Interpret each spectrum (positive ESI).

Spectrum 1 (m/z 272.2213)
90.0549 999 C3H8NO2+
95.0857 41 C7H11+
254.2479 283
Tentatively the lipid FA 12:0 amide of alanine (C15H29NO3, [M+H]+). Estimated probability 0.88. Observed at 246 s.

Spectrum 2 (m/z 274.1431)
84.9595 17
90.0548 22 C3H8NO2+
182.9902 20
200.1067 349 C13H14NO+
201.1106 17
210.9508 33
228.1015 308 C14H14NO2+
232.9278 79
238.2539 20
246.1119 77 C14H16NO3+
250.9380 33
256.2649 18
274.1431 999 C16H20NO3+ precursor
Likely formula C16H19NO3 ([M+H]+, ion C16H20NO3+). Estimated probability 0.88. Observed at 237 s.

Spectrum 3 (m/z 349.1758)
82.9450 111
216.1021 98 C13H14NO2+
258.1124 400 C15H16NO3+
304.1171 999 C16H18NO5+
305.1232 78
Likely formula C18H24N2O5 ([M+H]+, ion C18H25N2O5+). A better scan would help confirm this. Estimated probability 0.81. Observed at 244 s.

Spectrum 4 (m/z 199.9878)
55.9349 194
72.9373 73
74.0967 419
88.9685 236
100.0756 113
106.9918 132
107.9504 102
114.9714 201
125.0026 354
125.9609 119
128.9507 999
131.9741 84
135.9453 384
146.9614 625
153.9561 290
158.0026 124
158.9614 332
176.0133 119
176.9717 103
Likely inorganic or metal-containing ion. Estimated probability 0.80. Observed at 239 s.

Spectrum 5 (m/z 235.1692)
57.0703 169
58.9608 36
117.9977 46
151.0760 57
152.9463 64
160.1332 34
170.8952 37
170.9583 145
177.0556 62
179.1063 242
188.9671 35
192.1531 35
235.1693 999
Best ion formula, uncertain: C15H23O2+. A better scan would help confirm this. Observed at 243 s.

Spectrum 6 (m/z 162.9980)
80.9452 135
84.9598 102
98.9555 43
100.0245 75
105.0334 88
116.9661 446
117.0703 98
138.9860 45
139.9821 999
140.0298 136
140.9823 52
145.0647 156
Likely inorganic or metal-containing ion. Estimated probability 0.80. Observed at 240 s.

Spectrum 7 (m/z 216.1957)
55.0547 179 C4H7+
57.0703 81 C4H9+
67.0545 40 C5H7+
69.0701 197 C5H9+
80.9479 999
81.0700 249 C6H9+
83.0856 431 C6H11+
85.1009 45 C6H13+
86.0600 44 C4H8NO+
90.9769 240
93.0695 64 C7H9+
95.0854 132 C7H11+
97.0648 145 C6H9O+
97.1012 300 C7H13+
100.0756 42 C5H10NO+
107.0853 265 C8H11+
109.1008 69 C8H13+
111.0803 136 C7H11O+
121.1010 165 C9H13+
123.1168 77 C9H15+
125.0962 65
157.0261 150
163.1481 599 C12H19+
181.1589 370 C12H21O+
188.1068 174
198.1850 69 C12H24NO+
216.1961 66 C12H26NO2+ precursor
The ion is C12H26NO2+. Estimated probability 1.00. Observed at 245 s.

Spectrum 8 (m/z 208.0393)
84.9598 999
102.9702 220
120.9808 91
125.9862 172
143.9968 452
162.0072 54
Reads as calcium adduct ion (CaC7H10N3O2+). Estimated probability 0.80. Observed at 242 s.

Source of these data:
Mass spectrometer: Q Exactive
Study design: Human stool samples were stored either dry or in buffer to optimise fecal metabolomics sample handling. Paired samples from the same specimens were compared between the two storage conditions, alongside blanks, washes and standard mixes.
Material: standard mix
Run type: standard
Method: C18 RP UHPLC positive, Q Exactive
Study: Neurogerm Core buffer-stored samples.
Tags: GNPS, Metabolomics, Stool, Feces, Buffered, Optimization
